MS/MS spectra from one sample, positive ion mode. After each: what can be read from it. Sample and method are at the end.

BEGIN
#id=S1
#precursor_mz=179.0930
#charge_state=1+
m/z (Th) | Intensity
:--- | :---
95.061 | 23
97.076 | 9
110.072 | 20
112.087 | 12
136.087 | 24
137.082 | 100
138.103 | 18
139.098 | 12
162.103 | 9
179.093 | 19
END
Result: Ion C8H11N4O+, likely [M+H]+ of C8H10N4O; structure open. Elutes at 629 s.
Annotated peaks: 95.061 C5H7N2+ (loss of C3H4N2O); 97.076 C5H9N2+ (loss of C3H2N2O); 110.072 C5H8N3+ (loss of C3H3NO); 112.087 C5H10N3+ (loss of C3HNO); 136.087 C7H10N3+ (loss of HNCO); 137.082 C6H9N4+ (loss of C2H2O); 179.093 precursor

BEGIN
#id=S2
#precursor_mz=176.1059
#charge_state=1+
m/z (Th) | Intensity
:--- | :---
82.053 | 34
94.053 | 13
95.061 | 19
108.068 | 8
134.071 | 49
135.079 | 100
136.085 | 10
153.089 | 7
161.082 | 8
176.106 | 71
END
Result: By mass alone: 134.071 C7H8N3+. No formula scored well. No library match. Elutes at 626 s.

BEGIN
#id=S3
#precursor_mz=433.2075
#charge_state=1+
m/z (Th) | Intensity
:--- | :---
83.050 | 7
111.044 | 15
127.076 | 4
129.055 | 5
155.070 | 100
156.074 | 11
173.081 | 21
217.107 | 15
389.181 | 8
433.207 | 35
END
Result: [M+H]+ of C20H32O10; best candidate, uncertain: 1,4,7,14,17,20-hexaoxacyclohexacosane-8,13,21,26-tetrone, O=C1CCCCC(=O)OCCOCCOC(=O)CCCCC(=O)OCCOCCO1. Class: Carboxylic acids and derivatives. Elutes at 637 s.
Annotated peaks: 83.050 C5H7O+; 111.044 C6H7O2+; 127.076 C7H11O2+; 129.055 C6H9O3+; 155.070 C8H11O3+; 173.081 C8H13O4+; 217.107 C10H17O5+; 389.181 C18H29O9+ (loss of C2H4O); 433.207 precursor
Ranked candidates for C20H32O10 [M+H]+: 67% 1,4,7,14,17,20-hexaoxacyclohexacosane-8,13,21,26-tetrone, O=C1CCCCC(=O)OCCOCCOC(=O)CCCCC(=O)OCCOCCO1; 33% none of these

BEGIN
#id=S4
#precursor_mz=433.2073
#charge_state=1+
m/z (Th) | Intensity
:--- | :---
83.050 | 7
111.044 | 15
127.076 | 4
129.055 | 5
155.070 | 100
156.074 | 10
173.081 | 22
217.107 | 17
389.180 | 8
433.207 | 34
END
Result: [M+H]+ of C20H32O10; best candidate, uncertain: 1,4,7,14,17,20-hexaoxacyclohexacosane-8,13,21,26-tetrone, O=C1CCCCC(=O)OCCOCCOC(=O)CCCCC(=O)OCCOCCO1. Class: Carboxylic acids and derivatives. Elutes at 631 s.
Annotated peaks: 83.050 C5H7O+; 111.044 C6H7O2+; 127.076 C7H11O2+; 129.055 C6H9O3+; 155.070 C8H11O3+; 173.081 C8H13O4+; 217.107 C10H17O5+; 389.180 C18H29O9+ (loss of C2H4O); 433.207 precursor
Ranked candidates for C20H32O10 [M+H]+: 67% 1,4,7,14,17,20-hexaoxacyclohexacosane-8,13,21,26-tetrone, O=C1CCCCC(=O)OCCOCCOC(=O)CCCCC(=O)OCCOCCO1; 33% none of these

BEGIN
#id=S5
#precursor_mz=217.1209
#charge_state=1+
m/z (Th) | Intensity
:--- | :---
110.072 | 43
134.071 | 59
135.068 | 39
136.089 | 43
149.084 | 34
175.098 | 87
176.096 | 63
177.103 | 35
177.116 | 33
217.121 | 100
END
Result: Tentative composition C10H13N6+. This scan alone may not settle the call. Elutes at 634 s.

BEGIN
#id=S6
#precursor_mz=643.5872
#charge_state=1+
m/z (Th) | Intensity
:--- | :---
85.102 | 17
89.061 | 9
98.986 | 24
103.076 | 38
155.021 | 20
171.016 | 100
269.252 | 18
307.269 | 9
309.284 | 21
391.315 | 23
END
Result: By mass alone: 103.076 C5H11O2+, 89.061 C4H9O2+, 85.102 C6H13+. No formula scored well. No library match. Elutes at 631 s.

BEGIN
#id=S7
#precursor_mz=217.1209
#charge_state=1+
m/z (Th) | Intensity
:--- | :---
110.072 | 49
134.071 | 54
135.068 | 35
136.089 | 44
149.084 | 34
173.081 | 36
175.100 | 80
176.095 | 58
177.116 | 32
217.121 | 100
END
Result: Tentative composition C10H13N6+. This scan alone may not settle the call. Elutes at 626 s.

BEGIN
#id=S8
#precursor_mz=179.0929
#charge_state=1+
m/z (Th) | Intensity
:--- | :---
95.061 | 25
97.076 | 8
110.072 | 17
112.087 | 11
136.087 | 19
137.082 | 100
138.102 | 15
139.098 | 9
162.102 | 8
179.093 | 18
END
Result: Ion C8H11N4O+, likely [M+H]+ of C8H10N4O; structure open. Elutes at 635 s.
Annotated peaks: 95.061 C5H7N2+ (loss of C3H4N2O); 97.076 C5H9N2+ (loss of C3H2N2O); 110.072 C5H8N3+ (loss of C3H3NO); 112.087 C5H10N3+ (loss of C3HNO); 136.087 C7H10N3+ (loss of HNCO); 137.082 C6H9N4+ (loss of C2H2O); 179.093 precursor

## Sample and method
Sample origin: Homo sapiens
MS platform: Q Exactive
Preparation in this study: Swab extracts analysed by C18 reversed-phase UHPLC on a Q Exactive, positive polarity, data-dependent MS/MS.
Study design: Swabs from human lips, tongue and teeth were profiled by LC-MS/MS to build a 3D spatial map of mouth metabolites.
Material: mouth swab
Method: C18 RP-UHPLC, Q Exactive, positive mode
Dataset: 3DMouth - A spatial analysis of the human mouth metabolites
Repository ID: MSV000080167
